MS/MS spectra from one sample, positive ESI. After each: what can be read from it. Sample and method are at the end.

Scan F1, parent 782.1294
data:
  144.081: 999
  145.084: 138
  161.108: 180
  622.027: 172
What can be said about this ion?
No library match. No formula scored well. Small ions: 161.108 C10H13N2+, 144.081 C10H10N+. RT = 2.4 min

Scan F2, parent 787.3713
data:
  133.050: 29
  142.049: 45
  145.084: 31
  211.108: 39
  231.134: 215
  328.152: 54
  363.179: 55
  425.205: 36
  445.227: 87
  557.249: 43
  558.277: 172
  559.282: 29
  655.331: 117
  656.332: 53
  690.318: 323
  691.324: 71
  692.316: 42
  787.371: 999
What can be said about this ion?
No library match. No formula scored well. Neutral losses: C5H8O4 to 655.331. RT = 2.5 min

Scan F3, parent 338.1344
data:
  70.066: 145  # C4H8N+
  84.081: 130  # C5H10N+
  110.072: 103  # C5H8N3+
  116.070: 118  # C5H10NO2+
  120.082: 999
  121.083: 141
  127.050: 104  # C5H7N2O2+
  128.070: 93  # C6H10NO2+
  129.103: 207  # C6H13N2O+
  130.089: 100
  136.076: 160  # C8H10NO+
  147.111: 62
  166.086: 235  # C9H12NO2+ (loss of C6H8N2O4)
  173.056: 85  # C6H9N2O4+ (loss of C9H11NO2)
  181.137: 93
  195.079: 61
  235.109: 118  # C12H15N2O3+ (loss of C3H5NO3)
  281.111: 122
Which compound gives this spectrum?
C15H20N3O6+; most likely C15H19N3O6 as [M+H]+. No structure assigned. RT = 2.5 min.
Structure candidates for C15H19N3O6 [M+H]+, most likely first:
- Gly-Asp-Phe, NCC(=O)NC(CC(=O)O)C(=O)NC(Cc1ccccc1)C(=O)O: 13%
- not listed: 87%

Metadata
Sample origin: Acinonyx jubatus
Mass spectrometer: maXis
Preparation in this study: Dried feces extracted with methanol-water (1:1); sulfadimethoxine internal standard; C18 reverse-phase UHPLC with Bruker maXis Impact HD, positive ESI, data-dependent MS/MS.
Health: healthy
Time: DAY 60
Method: C18 positive ESI maXis
Material: feces
Study: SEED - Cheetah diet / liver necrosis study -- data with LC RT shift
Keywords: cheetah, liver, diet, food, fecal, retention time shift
